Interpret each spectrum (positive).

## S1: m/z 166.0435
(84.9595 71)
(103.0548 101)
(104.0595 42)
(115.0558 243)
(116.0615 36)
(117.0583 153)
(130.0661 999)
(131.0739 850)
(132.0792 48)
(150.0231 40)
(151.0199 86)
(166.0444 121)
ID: Best ion formula, uncertain: C9H9ClN+. Eluted at 3.2 min.
Peaks:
- m/z 103.0548 C8H7+ (CH2ClN lost)
- m/z 115.0558 C9H7+ (H2ClN lost)
- m/z 117.0583 C8H7N+•
- m/z 130.0661 C9H8N+ (HCl lost)
- m/z 131.0739 C9H9N+•

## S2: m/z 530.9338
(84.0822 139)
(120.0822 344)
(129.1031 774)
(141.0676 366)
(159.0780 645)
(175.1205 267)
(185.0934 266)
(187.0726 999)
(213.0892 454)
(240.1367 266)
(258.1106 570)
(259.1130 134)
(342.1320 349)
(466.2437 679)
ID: Low-mass fragments fit 120.0822 C8H10N+, 84.0822 C5H10N+. Formula: undetermined. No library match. Eluted at 3.3 min.

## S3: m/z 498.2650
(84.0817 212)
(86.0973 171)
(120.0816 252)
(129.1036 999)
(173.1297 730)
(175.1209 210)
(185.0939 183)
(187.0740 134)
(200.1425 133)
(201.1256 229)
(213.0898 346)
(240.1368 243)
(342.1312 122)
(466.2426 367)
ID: Low-mass fragments fit 120.0816 C8H10N+, 86.0973 C5H12N+, 84.0817 C5H10N+. Formula: undetermined. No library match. Eluted at 3.3 min.

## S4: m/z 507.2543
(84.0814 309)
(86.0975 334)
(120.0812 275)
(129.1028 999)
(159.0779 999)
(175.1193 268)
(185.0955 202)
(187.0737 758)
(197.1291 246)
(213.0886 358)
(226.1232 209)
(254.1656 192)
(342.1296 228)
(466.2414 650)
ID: Low-mass fragments fit 120.0812 C8H10N+, 86.0975 C5H12N+, 84.0814 C5H10N+. Formula: undetermined. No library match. Eluted at 3.3 min.

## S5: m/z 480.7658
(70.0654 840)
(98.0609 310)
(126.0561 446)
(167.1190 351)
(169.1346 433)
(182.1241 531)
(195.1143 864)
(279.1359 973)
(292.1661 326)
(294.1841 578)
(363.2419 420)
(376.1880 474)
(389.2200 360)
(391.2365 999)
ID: Low-mass fragments fit 167.1190 C9H15N2O+, 126.0561 C6H8NO2+, 98.0609 C5H8NO+, 70.0654 C4H8N+. Formula: undetermined. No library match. Eluted at 3.3 min.

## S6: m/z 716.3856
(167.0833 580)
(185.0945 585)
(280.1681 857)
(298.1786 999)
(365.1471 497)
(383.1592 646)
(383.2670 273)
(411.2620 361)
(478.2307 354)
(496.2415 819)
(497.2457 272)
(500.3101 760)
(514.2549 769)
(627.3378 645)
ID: C31H54N7O12+; most likely C31H53N7O12 as [M+H]+. No structure assigned. Eluted at 3.3 min.
Peaks:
- m/z 185.0945 C11H11N3+•
- m/z 514.2549 C22H36N5O9+
- m/z 627.3378 C28H47N6O10+ (C3H7NO2 lost)

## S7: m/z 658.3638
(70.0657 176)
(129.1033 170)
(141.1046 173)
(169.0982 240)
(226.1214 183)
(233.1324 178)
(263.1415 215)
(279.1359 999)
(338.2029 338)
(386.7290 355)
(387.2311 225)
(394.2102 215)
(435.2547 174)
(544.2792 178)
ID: Low-mass fragments fit 70.0657 C4H8N+. Formula: undetermined. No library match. Eluted at 3.3 min.

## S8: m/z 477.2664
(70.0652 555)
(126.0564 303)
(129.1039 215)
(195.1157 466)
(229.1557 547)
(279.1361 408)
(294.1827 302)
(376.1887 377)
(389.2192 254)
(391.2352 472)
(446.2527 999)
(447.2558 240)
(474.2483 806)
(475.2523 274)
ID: Low-mass fragments fit 126.0564 C6H8NO2+, 70.0652 C4H8N+. Formula: undetermined. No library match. Eluted at 3.3 min.

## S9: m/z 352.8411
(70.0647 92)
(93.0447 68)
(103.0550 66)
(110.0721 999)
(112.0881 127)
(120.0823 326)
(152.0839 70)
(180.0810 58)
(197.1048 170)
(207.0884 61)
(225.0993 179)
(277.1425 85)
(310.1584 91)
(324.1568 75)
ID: Low-mass fragments fit 120.0823 C8H10N+, 103.0550 C8H7+, 93.0447 C5H5N2+, 70.0647 C4H8N+. Formula: undetermined. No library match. Eluted at 3.3 min.

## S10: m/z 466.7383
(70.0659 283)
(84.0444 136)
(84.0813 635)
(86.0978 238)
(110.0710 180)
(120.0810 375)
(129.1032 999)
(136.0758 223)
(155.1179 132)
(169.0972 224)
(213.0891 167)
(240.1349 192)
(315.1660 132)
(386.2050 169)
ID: Low-mass fragments fit 120.0810 C8H10N+, 86.0978 C5H12N+, 84.0813 C5H10N+, 84.0444 C4H6NO+, 70.0659 C4H8N+. Formula: undetermined. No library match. Eluted at 3.3 min.

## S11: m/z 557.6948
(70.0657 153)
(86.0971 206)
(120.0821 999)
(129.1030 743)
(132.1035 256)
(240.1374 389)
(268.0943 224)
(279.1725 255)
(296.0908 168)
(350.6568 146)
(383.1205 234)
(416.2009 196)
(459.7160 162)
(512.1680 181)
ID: Mass differences fit H3PO4 to 459.7160. Low-mass fragments fit 132.1035 C6H14NO2+, 120.0821 C8H10N+, 86.0971 C5H12N+, 70.0657 C4H8N+. Formula: undetermined. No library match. Eluted at 3.4 min.

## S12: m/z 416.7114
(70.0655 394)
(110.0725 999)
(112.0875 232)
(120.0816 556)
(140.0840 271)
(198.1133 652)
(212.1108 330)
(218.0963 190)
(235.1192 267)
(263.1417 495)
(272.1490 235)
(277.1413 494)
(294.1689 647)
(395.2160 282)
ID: Low-mass fragments fit 120.0816 C8H10N+, 70.0655 C4H8N+. Formula: undetermined. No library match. Eluted at 3.4 min.

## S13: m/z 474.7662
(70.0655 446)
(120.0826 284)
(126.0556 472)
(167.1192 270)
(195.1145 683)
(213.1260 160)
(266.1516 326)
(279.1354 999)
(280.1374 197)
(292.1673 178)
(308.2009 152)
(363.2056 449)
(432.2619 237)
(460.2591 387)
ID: Low-mass fragments fit 167.1192 C9H15N2O+, 70.0655 C4H8N+. Formula: undetermined. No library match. Eluted at 3.4 min.

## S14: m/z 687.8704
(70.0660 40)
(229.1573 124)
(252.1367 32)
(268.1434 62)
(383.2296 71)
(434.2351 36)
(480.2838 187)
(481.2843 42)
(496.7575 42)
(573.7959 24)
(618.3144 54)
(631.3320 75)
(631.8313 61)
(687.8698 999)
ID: Low-mass fragments fit 70.0660 C4H8N+. Formula: undetermined. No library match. Eluted at 3.4 min.

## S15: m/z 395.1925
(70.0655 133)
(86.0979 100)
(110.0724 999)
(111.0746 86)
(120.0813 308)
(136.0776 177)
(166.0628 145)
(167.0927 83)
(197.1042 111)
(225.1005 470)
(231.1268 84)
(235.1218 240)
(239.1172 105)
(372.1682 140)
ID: Low-mass fragments fit 120.0813 C8H10N+, 86.0979 C5H12N+, 70.0655 C4H8N+. Formula: undetermined. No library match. Eluted at 3.4 min.

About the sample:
Species: Homo sapiens
Acquired on: maXis
Extract: methanol
Material: saliva
Method: Vials
Time: time point 5
Dataset: SEED - Saliva Metabolomics
Keywords: SEED, Saliva
